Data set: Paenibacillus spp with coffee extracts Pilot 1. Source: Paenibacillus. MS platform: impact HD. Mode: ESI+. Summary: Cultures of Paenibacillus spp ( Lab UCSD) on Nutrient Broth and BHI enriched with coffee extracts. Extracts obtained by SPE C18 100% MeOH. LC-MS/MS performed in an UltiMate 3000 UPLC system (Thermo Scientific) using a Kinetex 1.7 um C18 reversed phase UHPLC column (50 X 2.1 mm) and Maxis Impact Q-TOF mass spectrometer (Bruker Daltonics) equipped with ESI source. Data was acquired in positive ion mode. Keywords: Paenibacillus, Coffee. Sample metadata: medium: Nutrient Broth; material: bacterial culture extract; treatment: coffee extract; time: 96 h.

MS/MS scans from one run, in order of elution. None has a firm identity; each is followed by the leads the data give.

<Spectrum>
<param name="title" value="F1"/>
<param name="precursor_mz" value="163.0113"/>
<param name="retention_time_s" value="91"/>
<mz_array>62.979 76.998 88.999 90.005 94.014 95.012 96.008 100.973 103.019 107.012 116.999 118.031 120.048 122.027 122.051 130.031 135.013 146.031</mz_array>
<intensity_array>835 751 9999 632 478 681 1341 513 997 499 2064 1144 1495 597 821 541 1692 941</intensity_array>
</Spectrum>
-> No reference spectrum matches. Formula: undetermined. Fragments with one fitting formula: 96.008 C4H2NO2+, 95.012 C5H3O2+.

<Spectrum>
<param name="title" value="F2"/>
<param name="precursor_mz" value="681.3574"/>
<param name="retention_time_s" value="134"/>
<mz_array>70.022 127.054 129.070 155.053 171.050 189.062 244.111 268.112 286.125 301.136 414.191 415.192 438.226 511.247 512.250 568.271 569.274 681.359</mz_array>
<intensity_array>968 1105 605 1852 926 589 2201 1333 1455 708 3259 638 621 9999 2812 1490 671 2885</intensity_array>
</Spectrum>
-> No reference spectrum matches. Formula: undetermined. Fragments with one fitting formula: 127.054 C10H7+.

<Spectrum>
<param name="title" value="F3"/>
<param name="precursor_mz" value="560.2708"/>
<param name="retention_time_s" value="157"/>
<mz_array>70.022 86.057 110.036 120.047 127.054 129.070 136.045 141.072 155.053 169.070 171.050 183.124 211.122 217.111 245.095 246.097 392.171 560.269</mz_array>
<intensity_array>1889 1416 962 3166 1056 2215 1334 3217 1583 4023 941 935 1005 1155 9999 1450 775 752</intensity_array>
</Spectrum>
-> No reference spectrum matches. Formula: undetermined. Fragments with one fitting formula: 127.054 C10H7+.

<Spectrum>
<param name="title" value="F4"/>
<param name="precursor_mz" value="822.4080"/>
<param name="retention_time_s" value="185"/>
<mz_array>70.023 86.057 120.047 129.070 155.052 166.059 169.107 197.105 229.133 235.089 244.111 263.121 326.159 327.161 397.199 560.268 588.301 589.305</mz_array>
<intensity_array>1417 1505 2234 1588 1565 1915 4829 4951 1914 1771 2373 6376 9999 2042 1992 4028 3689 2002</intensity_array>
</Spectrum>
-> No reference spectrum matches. Formula: undetermined.

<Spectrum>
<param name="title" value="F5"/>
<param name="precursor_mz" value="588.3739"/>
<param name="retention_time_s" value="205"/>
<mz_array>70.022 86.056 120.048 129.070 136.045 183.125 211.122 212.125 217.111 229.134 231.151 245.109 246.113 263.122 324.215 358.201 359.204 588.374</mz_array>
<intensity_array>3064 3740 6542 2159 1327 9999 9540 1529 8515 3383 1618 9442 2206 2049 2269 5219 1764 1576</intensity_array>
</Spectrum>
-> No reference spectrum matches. Formula: undetermined.

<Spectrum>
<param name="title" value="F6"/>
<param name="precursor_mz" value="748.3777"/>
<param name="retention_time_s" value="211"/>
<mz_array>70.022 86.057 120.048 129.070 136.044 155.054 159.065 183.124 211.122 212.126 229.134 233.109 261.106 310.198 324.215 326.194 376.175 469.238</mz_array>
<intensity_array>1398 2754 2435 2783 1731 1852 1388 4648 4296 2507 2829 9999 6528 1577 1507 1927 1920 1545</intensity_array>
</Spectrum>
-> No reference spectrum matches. Formula: undetermined.

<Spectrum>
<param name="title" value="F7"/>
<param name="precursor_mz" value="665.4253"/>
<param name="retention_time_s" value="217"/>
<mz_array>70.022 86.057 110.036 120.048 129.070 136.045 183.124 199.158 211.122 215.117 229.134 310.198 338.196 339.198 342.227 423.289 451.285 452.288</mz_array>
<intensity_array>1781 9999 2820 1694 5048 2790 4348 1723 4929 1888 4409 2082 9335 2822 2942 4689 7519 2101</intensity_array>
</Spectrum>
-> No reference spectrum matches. Formula: undetermined.
